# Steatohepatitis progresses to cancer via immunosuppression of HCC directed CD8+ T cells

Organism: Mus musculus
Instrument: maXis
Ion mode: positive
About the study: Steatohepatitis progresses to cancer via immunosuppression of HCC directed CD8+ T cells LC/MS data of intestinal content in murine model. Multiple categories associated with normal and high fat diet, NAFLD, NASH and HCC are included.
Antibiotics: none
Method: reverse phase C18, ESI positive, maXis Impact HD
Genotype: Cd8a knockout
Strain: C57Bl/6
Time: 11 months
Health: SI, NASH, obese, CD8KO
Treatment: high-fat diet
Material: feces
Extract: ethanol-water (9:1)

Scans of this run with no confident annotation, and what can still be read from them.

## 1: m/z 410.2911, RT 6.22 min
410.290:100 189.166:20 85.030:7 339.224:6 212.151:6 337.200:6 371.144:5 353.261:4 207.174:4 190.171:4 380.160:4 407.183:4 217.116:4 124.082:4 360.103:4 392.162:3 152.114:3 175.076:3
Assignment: Best ion formula, uncertain: C23H40NO5+. This scan alone may not settle the call.

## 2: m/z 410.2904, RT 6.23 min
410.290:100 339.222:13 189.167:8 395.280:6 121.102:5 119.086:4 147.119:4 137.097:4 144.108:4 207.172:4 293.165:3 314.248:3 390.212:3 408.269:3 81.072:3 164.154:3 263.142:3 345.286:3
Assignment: Best ion formula, uncertain: C23H40NO5+. This scan alone may not settle the call.

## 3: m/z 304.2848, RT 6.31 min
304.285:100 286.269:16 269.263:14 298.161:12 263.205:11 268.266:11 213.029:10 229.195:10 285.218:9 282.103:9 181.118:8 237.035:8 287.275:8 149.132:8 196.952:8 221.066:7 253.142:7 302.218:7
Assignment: The ion is C17H38NO3+. This scan alone may not settle the call.

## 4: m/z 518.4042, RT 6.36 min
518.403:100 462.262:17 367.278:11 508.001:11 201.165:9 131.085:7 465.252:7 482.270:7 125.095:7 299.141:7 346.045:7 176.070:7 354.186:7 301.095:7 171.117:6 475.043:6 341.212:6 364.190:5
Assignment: Low-mass fragments fit 171.117 C13H15+, 131.085 C10H11+.

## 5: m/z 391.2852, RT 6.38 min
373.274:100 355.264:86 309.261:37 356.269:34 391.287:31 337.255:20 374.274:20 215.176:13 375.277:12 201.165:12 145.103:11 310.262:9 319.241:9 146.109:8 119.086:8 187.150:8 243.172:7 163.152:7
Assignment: Tentatively 12-Ketolithocholic acid, CC(CCC(=O)O)C1CCC2C3CCC4CC(O)CCC4(C)C3CC(=O)C12C (C24H38O4, [M+H]+). Confidence 0.52.
Candidates for C24H38O4 [M+H]+, with the chance of each: 12-Ketolithocholic acid, CC(CCC(=O)O)C1CCC2C3CCC4CC(O)CCC4(C)C3CC(=O)C12C (52%); CC(CCC(=O)O)C1CCC2C3CCC4CCCCC4(C)C3C(=O)C(O)C12C (7%); 3beta-Hydroxy-11-oxo-5beta-cholan-24-oic Acid, CC(CCC(=O)O)C1CCC2C3CCC4CC(O)CCC4(C)C3C(=O)CC12C (4%); 3a,7k-chenodeoxy-cholic-acid, CC(CCC(=O)O)C1CCC2C3C(=O)CC4CC(O)CCC4(C)C3CCC12C (4%); 7beta-Hydroxy-12-oxo-5beta-cholan-24-oic Acid, CC(CCC(=O)O)C1CCC2C3C(O)CC4CCCCC4(C)C3CC(=O)C12C (4%); none of these (29%)
Assigned peaks: 391.287 = precursor; 373.274 = C24H37O3+ (loss of H2O); 355.264 = C24H35O2+ (loss of 2 H2O); 337.255 = C24H33O+ (loss of 3 H2O); 201.165 = C15H21+; 187.150 = C14H19+; 119.086 = C9H11+

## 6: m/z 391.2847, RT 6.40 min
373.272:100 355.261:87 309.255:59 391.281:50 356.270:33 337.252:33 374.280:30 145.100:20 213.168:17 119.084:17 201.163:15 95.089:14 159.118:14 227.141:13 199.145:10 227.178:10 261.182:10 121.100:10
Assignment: Low-mass fragments fit 159.118 C12H15+.

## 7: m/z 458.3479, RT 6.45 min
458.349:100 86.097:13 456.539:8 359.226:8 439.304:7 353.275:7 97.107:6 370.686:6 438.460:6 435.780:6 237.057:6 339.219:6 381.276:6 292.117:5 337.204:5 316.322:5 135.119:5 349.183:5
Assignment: Best ion formula, uncertain: C25H48NO6+. This scan alone may not settle the call.

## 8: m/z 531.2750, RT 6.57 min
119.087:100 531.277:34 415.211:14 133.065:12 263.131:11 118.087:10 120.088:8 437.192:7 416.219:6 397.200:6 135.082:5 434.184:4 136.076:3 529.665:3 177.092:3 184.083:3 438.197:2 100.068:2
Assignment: Low-mass fragments fit 135.082 C9H11O+, 119.087 C9H11+, 118.087 C5H12NO2+.

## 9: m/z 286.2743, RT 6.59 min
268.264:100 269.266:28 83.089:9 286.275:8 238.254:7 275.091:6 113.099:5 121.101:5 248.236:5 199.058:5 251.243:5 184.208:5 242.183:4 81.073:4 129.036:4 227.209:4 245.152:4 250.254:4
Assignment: C17H36NO2+; most likely C17H35NO2 as [M+H]+. No structure assigned. This scan alone may not settle the call. Confidence 0.91.
Assigned peaks: 286.275 = precursor; 268.264 = C17H34NO+ (loss of H2O); 238.254 = C16H32N+ (loss of CH4O2); 121.101 = C9H13+

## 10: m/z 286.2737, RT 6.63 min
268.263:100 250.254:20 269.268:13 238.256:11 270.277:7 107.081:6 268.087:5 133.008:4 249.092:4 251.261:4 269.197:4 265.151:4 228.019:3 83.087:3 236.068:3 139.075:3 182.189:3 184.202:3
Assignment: The ion is C17H36NO2+. This scan alone may not settle the call.

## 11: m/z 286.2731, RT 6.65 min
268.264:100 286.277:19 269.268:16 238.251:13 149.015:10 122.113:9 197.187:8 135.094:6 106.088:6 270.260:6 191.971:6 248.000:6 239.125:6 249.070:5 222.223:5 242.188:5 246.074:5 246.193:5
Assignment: A weak lead: SPB 17:1;O2, C17H35NO2, [M+H]+. Confidence 0.56.
Assigned peaks: 286.277 = precursor; 268.264 = C17H34NO+ (loss of H2O); 222.223 = C15H28N+ (loss of C2H8O2)

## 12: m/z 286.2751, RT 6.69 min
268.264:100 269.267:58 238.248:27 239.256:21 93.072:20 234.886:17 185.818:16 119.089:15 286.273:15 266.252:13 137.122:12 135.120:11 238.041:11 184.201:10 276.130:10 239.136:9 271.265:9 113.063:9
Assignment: The ion is C17H36NO2+. Some main peaks are unassigned, so the spectrum may be mixed.

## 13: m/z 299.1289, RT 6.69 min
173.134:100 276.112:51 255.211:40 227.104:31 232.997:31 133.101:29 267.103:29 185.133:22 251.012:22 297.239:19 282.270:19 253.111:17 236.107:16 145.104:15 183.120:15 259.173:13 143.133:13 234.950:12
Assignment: Losses from the precursor: CH4O to 267.103. Low-mass fragments fit 133.101 C10H13+.

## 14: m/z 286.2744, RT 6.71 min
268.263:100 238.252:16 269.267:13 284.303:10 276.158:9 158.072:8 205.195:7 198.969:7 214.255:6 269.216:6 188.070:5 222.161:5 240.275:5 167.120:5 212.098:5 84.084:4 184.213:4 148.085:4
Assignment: The ion is C17H36NO2+. This scan alone may not settle the call.

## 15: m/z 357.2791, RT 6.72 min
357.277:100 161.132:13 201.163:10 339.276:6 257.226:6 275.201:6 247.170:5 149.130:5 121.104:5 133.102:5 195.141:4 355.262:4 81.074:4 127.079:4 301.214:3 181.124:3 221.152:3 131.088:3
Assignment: Low-mass fragments fit 133.102 C10H13+.

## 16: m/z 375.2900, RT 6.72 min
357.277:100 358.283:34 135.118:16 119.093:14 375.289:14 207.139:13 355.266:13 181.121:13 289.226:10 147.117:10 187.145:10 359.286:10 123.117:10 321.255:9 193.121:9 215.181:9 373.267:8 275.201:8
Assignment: The ion is C24H39O3+.

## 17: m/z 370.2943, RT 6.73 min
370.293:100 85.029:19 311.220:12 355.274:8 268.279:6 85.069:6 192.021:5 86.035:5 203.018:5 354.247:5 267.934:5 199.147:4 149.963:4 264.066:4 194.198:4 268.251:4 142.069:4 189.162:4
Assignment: Low-mass fragments fit 85.029 C4H5O2+.

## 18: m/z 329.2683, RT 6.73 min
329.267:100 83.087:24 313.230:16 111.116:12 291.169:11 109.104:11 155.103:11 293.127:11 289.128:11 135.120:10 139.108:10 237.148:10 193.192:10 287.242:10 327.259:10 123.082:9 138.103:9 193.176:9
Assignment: Low-mass fragments fit 83.087 C6H11+.

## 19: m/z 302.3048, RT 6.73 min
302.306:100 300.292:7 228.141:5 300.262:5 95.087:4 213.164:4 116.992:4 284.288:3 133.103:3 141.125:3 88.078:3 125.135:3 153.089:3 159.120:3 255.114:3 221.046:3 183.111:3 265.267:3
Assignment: Best ion formula, uncertain: C18H40NO2+.

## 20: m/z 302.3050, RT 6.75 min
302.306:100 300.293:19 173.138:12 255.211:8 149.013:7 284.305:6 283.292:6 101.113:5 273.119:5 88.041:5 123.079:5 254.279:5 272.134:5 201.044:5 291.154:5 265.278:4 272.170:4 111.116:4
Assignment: Best ion formula, uncertain: C18H40NO2+.

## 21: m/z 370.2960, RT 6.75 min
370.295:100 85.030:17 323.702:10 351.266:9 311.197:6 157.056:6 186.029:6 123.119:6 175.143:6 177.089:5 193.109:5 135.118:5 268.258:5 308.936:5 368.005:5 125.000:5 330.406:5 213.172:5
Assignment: The ion is C21H40NO4+. This scan alone may not settle the call.

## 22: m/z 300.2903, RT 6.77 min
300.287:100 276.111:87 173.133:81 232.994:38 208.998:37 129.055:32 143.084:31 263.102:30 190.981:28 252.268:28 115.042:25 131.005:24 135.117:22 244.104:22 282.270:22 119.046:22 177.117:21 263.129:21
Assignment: No annotation.

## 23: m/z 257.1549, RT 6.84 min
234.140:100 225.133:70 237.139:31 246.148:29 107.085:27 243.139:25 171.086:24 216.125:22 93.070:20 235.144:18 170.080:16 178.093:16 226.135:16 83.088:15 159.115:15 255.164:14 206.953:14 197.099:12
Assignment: Low-mass fragments fit 107.085 C8H11+, 93.070 C7H9+.

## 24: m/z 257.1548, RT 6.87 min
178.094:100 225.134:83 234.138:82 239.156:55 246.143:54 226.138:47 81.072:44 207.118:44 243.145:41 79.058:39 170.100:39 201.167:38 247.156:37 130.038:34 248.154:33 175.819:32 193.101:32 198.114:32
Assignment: No annotation.

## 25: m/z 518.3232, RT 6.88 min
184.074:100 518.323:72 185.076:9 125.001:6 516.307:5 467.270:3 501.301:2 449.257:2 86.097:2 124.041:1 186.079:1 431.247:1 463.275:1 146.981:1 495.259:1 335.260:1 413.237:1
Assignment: Probably LPC 18:3, C26H48NO7P, as [M+H]+. Confidence 0.84.
Assigned peaks: 518.323 = precursor; 184.074 = C5H15NO4P+; 125.001 = C2H6O4P+
